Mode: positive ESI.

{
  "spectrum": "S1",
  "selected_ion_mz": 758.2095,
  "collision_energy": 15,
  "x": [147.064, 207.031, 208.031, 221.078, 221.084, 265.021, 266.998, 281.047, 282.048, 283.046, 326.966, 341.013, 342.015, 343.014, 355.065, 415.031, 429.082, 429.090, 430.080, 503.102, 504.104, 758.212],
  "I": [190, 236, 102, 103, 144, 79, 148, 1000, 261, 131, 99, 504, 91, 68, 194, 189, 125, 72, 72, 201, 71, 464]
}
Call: Likely siloxane background ion. Estimated probability 0.95. Observed at 3.3 min.

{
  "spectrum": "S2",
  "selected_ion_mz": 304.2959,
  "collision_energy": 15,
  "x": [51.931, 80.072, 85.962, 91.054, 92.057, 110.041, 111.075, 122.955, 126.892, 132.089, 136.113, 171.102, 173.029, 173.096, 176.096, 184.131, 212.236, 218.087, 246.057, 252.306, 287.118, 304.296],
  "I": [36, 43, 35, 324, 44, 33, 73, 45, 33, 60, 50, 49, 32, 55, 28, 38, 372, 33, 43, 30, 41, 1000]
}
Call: Ranked ion formulas (unconfirmed): C21H38N+ (score 0.11, explains 29%). Observed at 3.2 min.

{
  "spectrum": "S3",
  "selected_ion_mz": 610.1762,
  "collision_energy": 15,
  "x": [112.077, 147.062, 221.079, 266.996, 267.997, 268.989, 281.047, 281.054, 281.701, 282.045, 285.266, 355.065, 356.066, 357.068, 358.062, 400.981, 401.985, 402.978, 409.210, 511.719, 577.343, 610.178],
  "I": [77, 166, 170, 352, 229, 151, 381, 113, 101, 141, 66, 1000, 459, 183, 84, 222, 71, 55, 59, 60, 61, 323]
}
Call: Likely siloxane background ion. A better scan would help confirm this. Estimated probability 0.93. Observed at 3.2 min.

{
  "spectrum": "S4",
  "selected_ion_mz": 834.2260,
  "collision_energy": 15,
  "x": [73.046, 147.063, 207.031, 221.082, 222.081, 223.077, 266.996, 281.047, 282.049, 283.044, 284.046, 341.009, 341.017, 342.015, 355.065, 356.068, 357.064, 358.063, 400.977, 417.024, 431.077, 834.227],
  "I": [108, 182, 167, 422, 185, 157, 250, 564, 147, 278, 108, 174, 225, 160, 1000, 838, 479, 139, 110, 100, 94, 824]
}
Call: Likely siloxane background ion. Estimated probability 0.95. Observed at 3.2 min.

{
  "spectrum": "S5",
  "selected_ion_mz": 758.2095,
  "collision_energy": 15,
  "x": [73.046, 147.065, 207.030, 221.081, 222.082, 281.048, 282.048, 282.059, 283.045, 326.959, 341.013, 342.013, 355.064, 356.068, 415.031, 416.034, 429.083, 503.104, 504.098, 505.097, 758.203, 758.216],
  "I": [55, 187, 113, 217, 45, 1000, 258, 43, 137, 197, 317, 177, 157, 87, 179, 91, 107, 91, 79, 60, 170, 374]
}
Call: Likely siloxane background ion. Estimated probability 0.95. Observed at 3.3 min.

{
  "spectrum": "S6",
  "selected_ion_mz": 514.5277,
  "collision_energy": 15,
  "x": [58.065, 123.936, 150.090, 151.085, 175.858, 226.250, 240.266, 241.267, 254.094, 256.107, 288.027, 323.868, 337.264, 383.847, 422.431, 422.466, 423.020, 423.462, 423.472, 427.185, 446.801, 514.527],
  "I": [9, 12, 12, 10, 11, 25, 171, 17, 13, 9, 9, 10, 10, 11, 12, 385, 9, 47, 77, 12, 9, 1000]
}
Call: Neutral losses: C3H9NO2 to 423.462. Ranked ion formulas (unconfirmed): C36H68N+ (score 0.19, explains 43%). Observed at 3.2 min.

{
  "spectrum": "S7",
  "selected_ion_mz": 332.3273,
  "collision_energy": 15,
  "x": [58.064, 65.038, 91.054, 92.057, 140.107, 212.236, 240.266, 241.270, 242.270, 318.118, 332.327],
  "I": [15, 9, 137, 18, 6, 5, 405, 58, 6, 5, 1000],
  "ion": ["", "", "C7H7+", "", "", "", "C16H34N+ (C7H8 lost)", "", "", "", "C23H42N+ (precursor)"]
}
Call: Likely Benzyl-dimethyl-tetradecylammonium, CCCCCCCCCCCCCC[N+](C)(C)Cc1ccccc1 or a close isomer (C23H42N, [M]+). Class: Benzene and substituted derivatives. Estimated probability 0.72. Observed at 3.2 min.
Chance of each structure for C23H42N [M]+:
- 72% Benzyl-dimethyl-tetradecylammonium, CCCCCCCCCCCCCC[N+](C)(C)Cc1ccccc1
- 28% none of these

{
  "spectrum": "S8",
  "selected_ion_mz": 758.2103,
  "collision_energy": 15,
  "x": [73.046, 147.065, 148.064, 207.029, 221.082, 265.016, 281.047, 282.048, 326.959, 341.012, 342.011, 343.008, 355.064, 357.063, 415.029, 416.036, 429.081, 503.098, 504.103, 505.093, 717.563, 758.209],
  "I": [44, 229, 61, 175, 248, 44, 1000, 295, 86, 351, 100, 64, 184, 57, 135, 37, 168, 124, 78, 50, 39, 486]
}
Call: Likely siloxane background ion. Estimated probability 0.95. Observed at 3.2 min.

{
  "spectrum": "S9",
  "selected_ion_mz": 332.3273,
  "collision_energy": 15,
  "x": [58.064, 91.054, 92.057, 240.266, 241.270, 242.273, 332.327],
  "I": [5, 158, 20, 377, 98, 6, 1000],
  "ion": ["", "C7H7+", "", "C16H34N+ (C7H8 lost)", "", "", "C23H42N+ (precursor)"]
}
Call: Likely Benzyl-dimethyl-tetradecylammonium, CCCCCCCCCCCCCC[N+](C)(C)Cc1ccccc1 or a close isomer (C23H42N, [M]+). A better scan would help confirm this. Estimated probability 0.89. Observed at 3.2 min.
Chance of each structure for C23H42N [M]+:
- 89% Benzyl-dimethyl-tetradecylammonium, CCCCCCCCCCCCCC[N+](C)(C)Cc1ccccc1
- 11% none of these

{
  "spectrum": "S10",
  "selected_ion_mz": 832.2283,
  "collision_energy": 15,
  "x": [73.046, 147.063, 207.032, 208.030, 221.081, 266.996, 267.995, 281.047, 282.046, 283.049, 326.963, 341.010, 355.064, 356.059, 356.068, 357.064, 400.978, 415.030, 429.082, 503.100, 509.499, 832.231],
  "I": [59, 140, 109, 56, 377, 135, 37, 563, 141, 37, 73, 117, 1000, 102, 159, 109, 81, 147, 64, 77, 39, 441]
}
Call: Likely siloxane background ion. A better scan would help confirm this. Estimated probability 0.93. Observed at 3.2 min.

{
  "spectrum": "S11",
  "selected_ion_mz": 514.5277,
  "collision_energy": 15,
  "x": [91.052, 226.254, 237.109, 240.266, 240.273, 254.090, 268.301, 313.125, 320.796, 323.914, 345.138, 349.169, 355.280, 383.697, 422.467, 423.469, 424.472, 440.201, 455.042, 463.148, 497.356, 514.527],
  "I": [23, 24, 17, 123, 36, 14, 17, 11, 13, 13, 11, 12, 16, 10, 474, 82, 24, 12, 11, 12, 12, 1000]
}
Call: Ranked ion formulas (unconfirmed): C36H68N+ (score 0.19, explains 43%). Observed at 3.2 min.

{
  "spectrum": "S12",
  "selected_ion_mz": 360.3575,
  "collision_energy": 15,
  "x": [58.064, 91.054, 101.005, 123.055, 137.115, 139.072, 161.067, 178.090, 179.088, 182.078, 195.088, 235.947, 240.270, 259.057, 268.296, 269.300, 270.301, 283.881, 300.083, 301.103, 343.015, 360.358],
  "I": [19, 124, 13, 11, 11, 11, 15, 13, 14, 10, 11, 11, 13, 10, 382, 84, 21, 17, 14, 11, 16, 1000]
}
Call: Ranked ion formulas (unconfirmed): C25H46N+ (score 0.17, explains 38%). Observed at 3.3 min.

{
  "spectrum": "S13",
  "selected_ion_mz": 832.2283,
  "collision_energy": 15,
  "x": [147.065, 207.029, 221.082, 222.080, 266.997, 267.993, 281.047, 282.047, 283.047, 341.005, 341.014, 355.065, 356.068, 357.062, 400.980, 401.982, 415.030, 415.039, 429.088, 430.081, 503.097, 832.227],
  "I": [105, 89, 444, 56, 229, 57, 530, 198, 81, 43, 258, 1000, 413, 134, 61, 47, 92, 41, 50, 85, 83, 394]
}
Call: Likely siloxane background ion. Estimated probability 0.95. Observed at 3.2 min.

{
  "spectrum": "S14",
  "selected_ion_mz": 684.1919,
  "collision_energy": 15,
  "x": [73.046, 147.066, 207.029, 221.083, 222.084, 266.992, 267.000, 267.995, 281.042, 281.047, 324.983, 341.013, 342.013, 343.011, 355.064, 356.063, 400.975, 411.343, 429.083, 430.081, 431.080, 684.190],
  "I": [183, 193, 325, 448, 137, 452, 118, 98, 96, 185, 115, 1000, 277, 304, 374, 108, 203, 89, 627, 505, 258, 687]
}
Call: Likely siloxane background ion. A better scan would help confirm this. Estimated probability 0.93. Observed at 3.2 min.

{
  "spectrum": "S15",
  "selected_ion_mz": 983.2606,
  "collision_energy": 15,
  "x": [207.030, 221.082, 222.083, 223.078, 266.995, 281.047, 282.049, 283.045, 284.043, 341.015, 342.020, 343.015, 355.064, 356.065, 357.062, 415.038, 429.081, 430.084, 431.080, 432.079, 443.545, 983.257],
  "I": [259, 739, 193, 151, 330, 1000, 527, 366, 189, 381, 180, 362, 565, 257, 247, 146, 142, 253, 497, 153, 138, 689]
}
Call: Likely siloxane background ion. A better scan would help confirm this. Estimated probability 0.93. Observed at 3.3 min.

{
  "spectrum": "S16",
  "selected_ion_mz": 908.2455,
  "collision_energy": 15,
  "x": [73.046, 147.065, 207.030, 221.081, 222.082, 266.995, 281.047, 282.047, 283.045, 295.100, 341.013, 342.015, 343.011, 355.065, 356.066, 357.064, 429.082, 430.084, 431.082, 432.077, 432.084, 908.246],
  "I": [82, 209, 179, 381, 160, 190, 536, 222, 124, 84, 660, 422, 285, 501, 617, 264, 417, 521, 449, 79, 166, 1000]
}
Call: Likely siloxane background ion. Estimated probability 0.95. Observed at 3.3 min.

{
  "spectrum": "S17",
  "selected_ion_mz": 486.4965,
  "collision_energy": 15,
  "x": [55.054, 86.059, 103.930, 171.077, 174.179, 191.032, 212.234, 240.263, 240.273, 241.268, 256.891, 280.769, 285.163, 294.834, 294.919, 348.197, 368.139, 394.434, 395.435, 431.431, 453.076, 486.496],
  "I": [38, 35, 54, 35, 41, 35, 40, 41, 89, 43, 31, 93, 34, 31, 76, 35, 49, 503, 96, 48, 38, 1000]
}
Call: Low-mass fragments fit 86.059 C4H8NO+, 55.054 C4H7+. Observed at 3.3 min.

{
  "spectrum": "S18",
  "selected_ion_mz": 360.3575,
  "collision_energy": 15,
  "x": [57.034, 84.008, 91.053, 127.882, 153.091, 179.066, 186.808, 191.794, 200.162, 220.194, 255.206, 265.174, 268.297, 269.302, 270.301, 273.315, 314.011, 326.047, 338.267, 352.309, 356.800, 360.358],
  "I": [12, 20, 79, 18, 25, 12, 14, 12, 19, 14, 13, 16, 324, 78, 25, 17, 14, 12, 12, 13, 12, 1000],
  "ion": ["", "", "C7H7+", "", "", "", "", "", "", "", "", "", "C18H38N+ (C7H8 lost)", "", "", "", "", "", "", "", "", "C25H46N+ (precursor)"]
}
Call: Ion formula probably C25H46N+. The call may need more than this one scan. Estimated probability 0.57. Observed at 3.3 min.
Chance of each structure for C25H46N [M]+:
- 52% Cetalkonium, CCCCCCCCCCCCCCCC[N+](C)(C)Cc1ccccc1
- 48% none of these

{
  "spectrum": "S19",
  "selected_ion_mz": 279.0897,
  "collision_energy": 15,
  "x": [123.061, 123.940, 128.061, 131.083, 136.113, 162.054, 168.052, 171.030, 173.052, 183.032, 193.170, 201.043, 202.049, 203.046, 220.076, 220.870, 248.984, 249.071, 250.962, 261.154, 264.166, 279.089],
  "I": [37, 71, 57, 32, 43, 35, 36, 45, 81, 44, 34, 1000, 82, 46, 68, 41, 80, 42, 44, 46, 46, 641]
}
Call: Ion formula probably C18H16OP+. A better scan would help confirm this. Some main peaks are unassigned, so the spectrum may be mixed. Observed at 3.2 min.

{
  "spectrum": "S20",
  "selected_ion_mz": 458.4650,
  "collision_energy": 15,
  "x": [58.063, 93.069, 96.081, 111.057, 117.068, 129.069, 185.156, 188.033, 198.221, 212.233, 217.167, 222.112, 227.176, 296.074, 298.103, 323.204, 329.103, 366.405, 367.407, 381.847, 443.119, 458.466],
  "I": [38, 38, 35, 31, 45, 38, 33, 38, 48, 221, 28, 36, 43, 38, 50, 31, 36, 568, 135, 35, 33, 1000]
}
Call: Low-mass fragments fit 96.081 C6H10N+, 58.063 C3H8N+. Observed at 3.2 min.

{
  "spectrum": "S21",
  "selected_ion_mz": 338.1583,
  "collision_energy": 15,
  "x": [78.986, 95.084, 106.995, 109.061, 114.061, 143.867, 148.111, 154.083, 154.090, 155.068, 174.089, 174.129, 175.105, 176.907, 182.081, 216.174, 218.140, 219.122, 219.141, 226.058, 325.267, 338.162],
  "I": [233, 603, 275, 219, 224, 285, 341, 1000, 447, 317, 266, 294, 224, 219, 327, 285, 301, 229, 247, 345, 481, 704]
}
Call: Not annotated. Observed at 3.3 min.

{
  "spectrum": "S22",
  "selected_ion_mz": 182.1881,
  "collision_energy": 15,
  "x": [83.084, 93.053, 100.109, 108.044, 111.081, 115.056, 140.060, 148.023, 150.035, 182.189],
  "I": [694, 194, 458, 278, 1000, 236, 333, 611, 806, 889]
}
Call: Ion formula probably C12H24N+. Some main peaks are unassigned, so the spectrum may be mixed. Observed at 3.3 min.

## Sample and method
MS platform: Waters SYNAPT G2-S
